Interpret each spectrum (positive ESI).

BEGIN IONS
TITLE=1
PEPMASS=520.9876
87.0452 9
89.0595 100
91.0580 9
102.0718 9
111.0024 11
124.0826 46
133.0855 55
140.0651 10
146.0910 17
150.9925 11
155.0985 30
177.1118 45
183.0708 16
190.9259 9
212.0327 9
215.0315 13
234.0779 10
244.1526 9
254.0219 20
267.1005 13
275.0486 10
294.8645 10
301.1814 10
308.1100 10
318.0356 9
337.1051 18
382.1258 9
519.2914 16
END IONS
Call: Small ions: 89.0595 C4H9O2+. Retention time: 221 s.

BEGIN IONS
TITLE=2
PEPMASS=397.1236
85.1007 9 C6H13+
94.0161 7
95.0514 5
105.0358 11
113.0953 5 C7H13O+
115.0135 5
123.0807 5 C8H11O+
133.0851 5 C6H13O3+
142.9500 5
149.0564 5 C7H10NaO2+
163.0671 6
167.0257 5
178.9981 6
185.1333 7 C14H17+
233.0511 6
239.1330 6
239.1606 6
245.0051 6 C10H6NaO6+
245.0802 100 C14H13O4+
246.0575 5
282.0799 8
289.1570 5
337.1041 5 C18H18NaO5+ (loss of C2H4O2)
363.2643 6
379.3104 21
395.2349 8
395.3328 6
397.1278 24 C20H22NaO7+ (precursor)
END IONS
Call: Tentative composition C20H22NaO7+. This scan alone may not settle the call. Estimated probability 0.77. Retention time: 333 s.

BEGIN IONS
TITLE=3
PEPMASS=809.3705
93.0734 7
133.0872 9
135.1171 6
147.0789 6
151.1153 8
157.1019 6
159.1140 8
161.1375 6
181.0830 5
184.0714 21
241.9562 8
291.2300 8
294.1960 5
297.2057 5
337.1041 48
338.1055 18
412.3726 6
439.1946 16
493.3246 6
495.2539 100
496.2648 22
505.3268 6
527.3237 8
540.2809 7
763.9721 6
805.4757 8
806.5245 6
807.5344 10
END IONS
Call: Small ions: 157.1019 C12H13+, 135.1171 C10H15+. Retention time: 430 s.

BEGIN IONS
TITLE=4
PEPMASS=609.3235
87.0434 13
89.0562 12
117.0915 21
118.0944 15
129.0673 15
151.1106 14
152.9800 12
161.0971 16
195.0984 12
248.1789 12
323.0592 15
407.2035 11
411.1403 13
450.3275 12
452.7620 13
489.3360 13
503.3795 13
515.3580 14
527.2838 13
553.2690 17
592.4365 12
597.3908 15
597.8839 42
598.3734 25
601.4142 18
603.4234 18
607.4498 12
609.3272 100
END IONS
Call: Small ions: 117.0915 C6H13O2+, 87.0434 C4H7O2+. Retention time: 464 s.

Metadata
Source: Homo sapiens
Instrument: maXis
Study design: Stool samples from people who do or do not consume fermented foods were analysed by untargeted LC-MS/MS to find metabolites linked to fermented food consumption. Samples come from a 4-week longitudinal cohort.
Run details: material: feces
Dataset: Danone fermentation study
Accession: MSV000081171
